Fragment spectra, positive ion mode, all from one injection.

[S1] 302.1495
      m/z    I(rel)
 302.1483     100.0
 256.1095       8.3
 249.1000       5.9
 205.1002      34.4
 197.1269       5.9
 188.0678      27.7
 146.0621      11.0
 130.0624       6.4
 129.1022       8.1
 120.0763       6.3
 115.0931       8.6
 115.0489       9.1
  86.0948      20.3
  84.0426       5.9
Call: Ion formula probably C16H20N3O3+. It comes off at 109 s.

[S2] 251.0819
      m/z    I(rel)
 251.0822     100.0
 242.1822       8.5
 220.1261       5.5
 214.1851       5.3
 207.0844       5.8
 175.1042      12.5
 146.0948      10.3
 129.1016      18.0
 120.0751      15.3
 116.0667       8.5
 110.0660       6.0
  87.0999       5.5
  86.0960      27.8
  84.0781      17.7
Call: Composition C10H16N2NaO2S+; not identified further. Another ion of the same compound would help confirm this. It comes off at 112 s.

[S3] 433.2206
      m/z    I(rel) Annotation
 433.2200     100.0 C20H29N6O5+ (precursor)
 318.6690      18.0
 318.1647      51.2
 300.1698       9.0 C17H22N3O2+
 286.1662      12.2
 244.1652      10.0 C11H22N3O3+
 231.1082      10.3 C8H15N4O4+
 229.1002      17.2
 223.1061       7.4 C11H15N2O3+
 181.0960      10.1 C9H13N2O2+
 158.0920       9.8 C6H12N3O2+
 125.0717       7.9 C6H9N2O+
 120.0781      29.2
 116.0697      10.2 C5H10NO2+
Call: Ion formula probably C20H29N6O5+. This scan alone may not settle the call. It comes off at 112 s.
Possible structures for C20H28N6O5 [M+H]+ (probability): PyroGlu-Phe-Arg, NC(N)=NCCCC(NC(=O)C(Cc1ccccc1)NC(=O)C1CCC(=O)N1)C(=O)O, p=0.20; something else, p=0.80

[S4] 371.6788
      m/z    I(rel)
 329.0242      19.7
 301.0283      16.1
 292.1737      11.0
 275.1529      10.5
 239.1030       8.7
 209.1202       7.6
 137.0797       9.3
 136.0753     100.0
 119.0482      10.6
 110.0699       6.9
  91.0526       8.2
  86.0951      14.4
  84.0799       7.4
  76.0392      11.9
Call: Low-mass fragments fit 86.0951 C5H12N+, 84.0799 C5H10N+, 76.0392 C2H6NO2+. It comes off at 113 s.

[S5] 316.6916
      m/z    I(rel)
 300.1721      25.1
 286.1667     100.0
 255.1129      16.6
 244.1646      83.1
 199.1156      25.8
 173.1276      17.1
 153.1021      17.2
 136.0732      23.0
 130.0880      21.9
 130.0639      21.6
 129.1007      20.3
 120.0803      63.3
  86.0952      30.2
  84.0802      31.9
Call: Low-mass fragments fit 86.0952 C5H12N+, 84.0802 C5H10N+. Commonly read as 86.0952 (leucine or isoleucine immonium), 84.0802 (lysine or pipecolate immonium), though other structures fit. It comes off at 113 s.

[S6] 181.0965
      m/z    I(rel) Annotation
 181.0970     100.0 C9H13N2O2+ (precursor)
 166.0699       1.7
 159.9705      12.3
 156.0608       2.1
 153.1009      13.2 C8H13N2O+ (CO lost)
 153.0645       3.4 C7H9N2O2+ (C2H4 lost)
 141.9644       2.0
 139.9652       3.0
 138.0828       3.9
 126.0705       1.8
 125.0714      14.7 C6H9N2O+ (C3H4O lost)
 121.0652       2.3 C8H9O+ (CH4N2O lost)
  90.9451       2.5
  84.0437       3.1 C4H6NO+ (C5H7NO lost)
Call: Ion formula probably C9H13N2O2+. It comes off at 114 s.

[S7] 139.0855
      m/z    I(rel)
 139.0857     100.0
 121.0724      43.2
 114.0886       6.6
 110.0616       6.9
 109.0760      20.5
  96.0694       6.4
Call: Composition C7H11N2O+; not identified further. This scan alone may not settle the call. It comes off at 117 s.

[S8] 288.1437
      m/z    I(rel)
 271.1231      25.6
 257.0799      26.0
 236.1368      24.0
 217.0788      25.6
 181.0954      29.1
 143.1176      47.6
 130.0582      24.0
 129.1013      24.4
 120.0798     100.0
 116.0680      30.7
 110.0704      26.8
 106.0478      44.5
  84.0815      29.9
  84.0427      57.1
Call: Low-mass fragments fit 84.0815 C5H10N+. Commonly read as 84.0815 (lysine or pipecolate immonium), though other structures fit. It comes off at 117 s.

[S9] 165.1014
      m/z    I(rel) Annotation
 165.1014     100.0 C9H13N2O+ (precursor)
 147.0883       2.0
 143.9933       1.7
 138.0924       1.7 C8H12NO+ (HCN lost)
 125.9903       1.6
 123.0904      18.6 C7H11N2+ (C2H2O lost)
 122.1198       1.9
 122.0834      18.3
 122.0475       1.3
 121.0776       1.9
 120.0393       1.6
 117.9608       1.5
 108.0654       1.5
  84.9578       2.4
Call: Ion C9H13N2O+, likely [M+H]+ of C9H12N2O; structure open. Likely class: Diazines. This scan alone may not settle the call. It comes off at 120 s.

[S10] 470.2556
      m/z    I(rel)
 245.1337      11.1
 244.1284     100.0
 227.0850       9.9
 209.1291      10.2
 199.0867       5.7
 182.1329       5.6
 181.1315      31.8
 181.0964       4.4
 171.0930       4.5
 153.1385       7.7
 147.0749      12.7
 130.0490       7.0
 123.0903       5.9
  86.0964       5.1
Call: Low-mass fragments fit 153.1385 C9H17N2+, 147.0749 C5H11N2O3+, 86.0964 C5H12N+. It comes off at 120 s.

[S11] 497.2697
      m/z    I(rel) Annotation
 497.2704       8.1 C22H37N6O7+ (precursor)
 331.0607       5.2
 303.0681       4.2 C8H11N6O7+
 268.1630       7.2
 240.1688       4.2 C12H22N3O2+
 231.1160      12.1
 230.1120     100.0 C9H16N3O4+
 213.0858       5.1
 155.0804      20.2 C7H11N2O2+
 127.0860      18.8 C6H11N2O+
Call: Tentatively CCC(C)C(NC(=O)C1CCCN1C(=O)CN)C(=O)N1CCCC1C(=O)NC(CC(N)=O)C(=O)O or a related isomer (C22H36N6O7, [M+H]+). It comes off at 122 s.
Possible structures for C22H36N6O7 [M+H]+ (probability): CCC(C)C(NC(=O)C1CCCN1C(=O)CN)C(=O)N1CCCC1C(=O)NC(CC(N)=O)C(=O)O, p=0.30; CC(C)CC(NC(=O)C1CCCN1C(=O)CN)C(=O)N1CCCC1C(=O)NC(CC(N)=O)C(=O)O (in silico), p=0.10; something else, p=0.60

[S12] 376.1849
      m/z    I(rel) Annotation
 343.1832       4.7
 279.1317      12.8 C14H19N2O4+ (C5H7NO lost)
 262.1234       7.8
 261.1220      47.9 C14H17N2O3+
 234.1329      12.2
 233.1279     100.0 C13H17N2O2+
 156.0753       7.8 C6H10N3O2+
 136.0752      39.1 C8H10NO+
 133.0661       4.9  C9H9O+
 129.1023       5.1 C6H13N2O+
 120.0684       5.1
 116.0680      25.0
 110.0695      11.8 C5H8N3+
  84.0808       7.0 C5H10N+
Call: Tentatively Pro-Tyr-Pro, O=C(NC(Cc1ccc(O)cc1)C(=O)N1CCCC1C(=O)O)C1CCCN1 or a related isomer (C19H25N3O5, [M+H]+). It comes off at 123 s.
Possible structures for C19H25N3O5 [M+H]+ (probability): Pro-Tyr-Pro, O=C(NC(Cc1ccc(O)cc1)C(=O)N1CCCC1C(=O)O)C1CCCN1, p=0.42; Tyr-Pro-Pro, NC(Cc1ccc(O)cc1)C(=O)N1CCCC1C(=O)N1CCCC1C(=O)O, p=0.04; something else, p=0.54

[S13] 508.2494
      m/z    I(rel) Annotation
 508.2497     100.0 C22H34N7O7+ (precursor)
 490.2395       2.6 C22H32N7O6+ (H2O lost)
 437.2102       2.1 C19H29N6O6+ (C3H5NO lost)
 420.2069       2.5
 419.2034      15.0 C19H27N6O5+ (C3H7NO2 lost)
 392.2108       1.5
 391.2071       9.4 C18H27N6O4+
 228.1158       1.6
 227.1125      17.5
 209.1010       1.5
 111.0725       1.9
 110.0697      29.8 C5H8N3+
  86.0946       5.6 C5H12N+
Call: Ion C22H34N7O7+, likely [M+H]+ of C22H33N7O7; structure open. Likely class: Polypeptides. It comes off at 123 s.
Possible structures for C22H33N7O7 [M+H]+ (probability): CC(C)CC(NC(=O)CNC(=O)C1CCC(=O)N1)C(=O)NC(Cc1cnc[nH]1)C(=O)NC(C)C(=O)O (in silico), p=0.12; CCC(C)C(NC(=O)CNC(=O)C1CCC(=O)N1)C(=O)NC(Cc1cnc[nH]1)C(=O)NC(C)C(=O)O (in silico), p=0.07; something else, p=0.81

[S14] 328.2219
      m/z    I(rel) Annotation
 229.1557       6.0 C11H21N2O3+ (C5H9NO lost)
 213.1590      35.0 C11H21N2O2+
 186.1674       4.7
 185.1638     100.0 C10H21N2O+
 120.0793      35.9 C8H10N+
 116.0693      87.7 C5H10NO2+
 110.0686       6.2
  86.0952      62.3 C5H12N+
Call: Tentatively Ile-Val-Pro, CCC(C)C(N)C(=O)NC(C(=O)N1CCCC1C(=O)O)C(C)C or a related isomer (C16H29N3O4, [M+H]+). It comes off at 124 s.
Possible structures for C16H29N3O4 [M+H]+ (probability): Val-Leu-Pro, CC(C)CC(NC(=O)C(N)C(C)C)C(=O)N1CCCC1C(=O)O, p=0.04; Leu-Val-Pro, CC(C)CC(N)C(=O)NC(C(=O)N1CCCC1C(=O)O)C(C)C, p=0.04; Val-Ile-Pro, CCC(C)C(NC(=O)C(N)C(C)C)C(=O)N1CCCC1C(=O)O, p=0.03; Ile-Val-Pro, CCC(C)C(N)C(=O)NC(C(=O)N1CCCC1C(=O)O)C(C)C, p=0.03; something else, p=0.86

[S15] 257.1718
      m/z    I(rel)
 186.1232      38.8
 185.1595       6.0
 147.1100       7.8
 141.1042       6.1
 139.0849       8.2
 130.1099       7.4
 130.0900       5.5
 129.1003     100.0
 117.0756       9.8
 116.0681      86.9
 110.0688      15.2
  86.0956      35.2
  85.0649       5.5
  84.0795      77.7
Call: Low-mass fragments fit 86.0956 C5H12N+, 84.0795 C5H10N+. Commonly read as 86.0956 (leucine or isoleucine immonium), 84.0795 (lysine or pipecolate immonium), though other structures fit. It comes off at 124 s.

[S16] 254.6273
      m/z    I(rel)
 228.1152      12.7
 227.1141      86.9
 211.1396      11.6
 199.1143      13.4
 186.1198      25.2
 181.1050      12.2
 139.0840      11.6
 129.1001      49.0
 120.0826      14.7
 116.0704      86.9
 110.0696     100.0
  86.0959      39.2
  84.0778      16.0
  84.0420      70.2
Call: No annotation. It comes off at 124 s.

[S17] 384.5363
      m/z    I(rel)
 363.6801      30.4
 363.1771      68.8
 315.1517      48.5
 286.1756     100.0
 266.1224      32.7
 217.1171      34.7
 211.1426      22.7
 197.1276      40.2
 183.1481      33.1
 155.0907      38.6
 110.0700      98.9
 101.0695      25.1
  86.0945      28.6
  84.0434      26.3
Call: Low-mass fragments fit 101.0695 C4H9N2O+. It comes off at 125 s.

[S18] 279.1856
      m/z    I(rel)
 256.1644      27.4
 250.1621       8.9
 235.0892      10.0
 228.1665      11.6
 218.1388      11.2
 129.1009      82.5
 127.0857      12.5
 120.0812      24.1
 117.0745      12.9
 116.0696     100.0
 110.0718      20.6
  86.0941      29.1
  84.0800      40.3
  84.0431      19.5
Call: Low-mass fragments fit 120.0812 C8H10N+, 116.0696 C5H10NO2+, 84.0800 C5H10N+. Commonly read as 120.0812 (phenylalanine immonium), 84.0800 (lysine or pipecolate immonium), though other structures fit. It comes off at 125 s.

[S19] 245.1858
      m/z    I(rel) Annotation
 245.1830      10.0 C12H25N2O3+ (precursor)
 158.0975       4.5
 130.0476       7.8
 120.0801      13.2 C8H10N+
  87.1009       5.8
  86.0954     100.0 C5H12N+
  84.0807       5.8 C5H10N+
Call: Likely H-Ile-Leu-OH, CCC(C)C(N)C(=O)NC(CC(C)C)C(=O)O or a close isomer (C12H24N2O3, [M+H]+). Likely class: Carboxylic acids and derivatives. It comes off at 126 s.
Possible structures for C12H24N2O3 [M+H]+ (probability): Leucylleucine, CC(C)CC(N)C(=O)NC(CC(C)C)C(=O)O, p=0.30; H-Leu-Ile-OH, CCC(C)C(NC(=O)C(N)CC(C)C)C(=O)O, p=0.08; H-Ile-Leu-OH, CCC(C)C(N)C(=O)NC(CC(C)C)C(=O)O, p=0.06; Isoleucylisoleucine, CCC(C)C(N)C(=O)NC(C(=O)O)C(C)CC, p=0.04; something else, p=0.52

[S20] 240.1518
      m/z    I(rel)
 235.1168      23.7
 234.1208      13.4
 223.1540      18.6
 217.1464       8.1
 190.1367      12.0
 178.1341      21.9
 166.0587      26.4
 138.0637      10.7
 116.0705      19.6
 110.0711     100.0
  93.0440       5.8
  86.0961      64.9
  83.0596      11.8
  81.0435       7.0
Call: Low-mass fragments fit 86.0961 C5H12N+. Commonly read as 86.0961 (leucine or isoleucine immonium), though other structures fit. Candidate ion formulas, none certain: C12H22N3S+, score 0.09. It comes off at 127 s.

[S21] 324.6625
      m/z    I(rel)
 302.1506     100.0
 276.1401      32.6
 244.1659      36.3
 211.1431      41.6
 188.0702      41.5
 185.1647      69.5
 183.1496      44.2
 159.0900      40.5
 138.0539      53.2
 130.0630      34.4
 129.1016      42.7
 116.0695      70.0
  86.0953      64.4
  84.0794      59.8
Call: Low-mass fragments fit 116.0695 C5H10NO2+, 86.0953 C5H12N+, 84.0794 C5H10N+. Commonly read as 86.0953 (leucine or isoleucine immonium), 84.0794 (lysine or pipecolate immonium), though other structures fit. It comes off at 129 s.

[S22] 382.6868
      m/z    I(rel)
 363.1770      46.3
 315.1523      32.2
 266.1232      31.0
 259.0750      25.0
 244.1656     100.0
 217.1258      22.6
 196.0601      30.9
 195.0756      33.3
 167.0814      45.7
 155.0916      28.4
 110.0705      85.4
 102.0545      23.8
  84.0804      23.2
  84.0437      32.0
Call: Low-mass fragments fit 102.0545 C4H8NO2+, 84.0804 C5H10N+. Commonly read as 84.0804 (lysine or pipecolate immonium), though other structures fit. It comes off at 134 s.

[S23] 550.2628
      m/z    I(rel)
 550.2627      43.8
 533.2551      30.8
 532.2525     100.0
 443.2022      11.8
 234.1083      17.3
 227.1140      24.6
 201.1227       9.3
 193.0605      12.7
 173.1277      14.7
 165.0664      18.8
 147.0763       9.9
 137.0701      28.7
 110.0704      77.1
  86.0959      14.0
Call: Mass differences fit H2O to 532.2525. Low-mass fragments fit 86.0959 C5H12N+. Candidate ion formulas, none certain: C23H40N3O12+, score 0.08. It comes off at 134 s.

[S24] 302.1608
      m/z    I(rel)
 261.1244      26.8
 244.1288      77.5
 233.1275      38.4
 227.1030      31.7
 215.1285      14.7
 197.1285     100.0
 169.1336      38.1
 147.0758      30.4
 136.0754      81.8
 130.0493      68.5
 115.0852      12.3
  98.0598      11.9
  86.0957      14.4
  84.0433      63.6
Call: Low-mass fragments fit 115.0852 C5H11N2O+, 86.0957 C5H12N+. Candidate ion formulas, none certain: C15H20N5O2+, score 0.48. It comes off at 136 s.

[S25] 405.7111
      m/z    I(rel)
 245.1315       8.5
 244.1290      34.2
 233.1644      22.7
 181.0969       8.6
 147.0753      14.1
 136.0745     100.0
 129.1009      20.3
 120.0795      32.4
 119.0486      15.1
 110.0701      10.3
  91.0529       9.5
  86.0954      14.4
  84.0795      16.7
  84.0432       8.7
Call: Low-mass fragments fit 86.0954 C5H12N+, 84.0795 C5H10N+. Commonly read as 84.0795 (lysine or pipecolate immonium), though other structures fit. It comes off at 136 s.

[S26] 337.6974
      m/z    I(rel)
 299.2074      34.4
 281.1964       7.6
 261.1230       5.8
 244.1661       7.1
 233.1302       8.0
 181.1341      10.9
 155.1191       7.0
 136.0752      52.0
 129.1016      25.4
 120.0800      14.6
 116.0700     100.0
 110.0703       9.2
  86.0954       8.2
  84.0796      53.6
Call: Low-mass fragments fit 116.0700 C5H10NO2+, 86.0954 C5H12N+, 84.0796 C5H10N+. Commonly read as 84.0796 (lysine or pipecolate immonium), though other structures fit. It comes off at 138 s.

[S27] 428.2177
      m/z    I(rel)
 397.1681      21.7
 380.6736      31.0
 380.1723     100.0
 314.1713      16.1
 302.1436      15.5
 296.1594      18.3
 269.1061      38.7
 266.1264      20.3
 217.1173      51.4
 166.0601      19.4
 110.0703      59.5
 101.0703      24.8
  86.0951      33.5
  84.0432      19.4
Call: Low-mass fragments fit 101.0703 C4H9N2O+, 86.0951 C5H12N+. Commonly read as 86.0951 (leucine or isoleucine immonium), though other structures fit. It comes off at 138 s.

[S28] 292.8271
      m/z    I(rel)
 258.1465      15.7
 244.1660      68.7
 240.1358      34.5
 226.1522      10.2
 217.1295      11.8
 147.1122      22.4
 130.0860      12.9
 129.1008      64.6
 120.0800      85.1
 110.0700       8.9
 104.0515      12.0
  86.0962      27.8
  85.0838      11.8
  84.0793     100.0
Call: Low-mass fragments fit 86.0962 C5H12N+, 84.0793 C5H10N+. Commonly read as 86.0962 (leucine or isoleucine immonium), 84.0793 (lysine or pipecolate immonium), though other structures fit. It comes off at 138 s.

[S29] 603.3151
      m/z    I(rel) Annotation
 603.3142     100.0 C29H43N6O8+ (precursor)
 504.2457       6.2 C24H34N5O7+ (C5H9NO lost)
 407.1938      11.1
 360.1882       4.9
 314.1715       9.0
 245.1328       8.9
 244.1290      74.4 C10H18N3O4+
 233.1272       5.0 C13H17N2O2+
 217.1158       5.0
 197.1283      10.1 C10H17N2O2+
 169.1333       8.2 C9H17N2O+
 147.0758      18.1 C5H11N2O3+
 136.0751       9.6 C8H10NO+
 130.0495       7.2 C5H8NO3+
Call: Likely CC(C)C(N)C(=O)N1CCCC1C(=O)NC(Cc1ccc(O)cc1)C(=O)N1CCCC1C(=O)NC(CCC(N)=O)C(=O)O or a close isomer (C29H42N6O8, [M+H]+). Likely class: Polypeptides. It comes off at 138 s.
Possible structures for C29H42N6O8 [M+H]+ (probability): CC(C)C(N)C(=O)N1CCCC1C(=O)NC(Cc1ccc(O)cc1)C(=O)N1CCCC1C(=O)NC(CCC(N)=O)C(=O)O, p=0.76; something else, p=0.24

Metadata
Sample origin: Escherichia coli
Instrument: maXis 4G
Study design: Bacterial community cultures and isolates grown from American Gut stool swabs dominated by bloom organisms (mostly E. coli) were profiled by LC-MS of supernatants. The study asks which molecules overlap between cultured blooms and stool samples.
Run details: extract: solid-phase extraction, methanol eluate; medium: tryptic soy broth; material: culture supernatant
Title: AMG Bloom Attack
Repository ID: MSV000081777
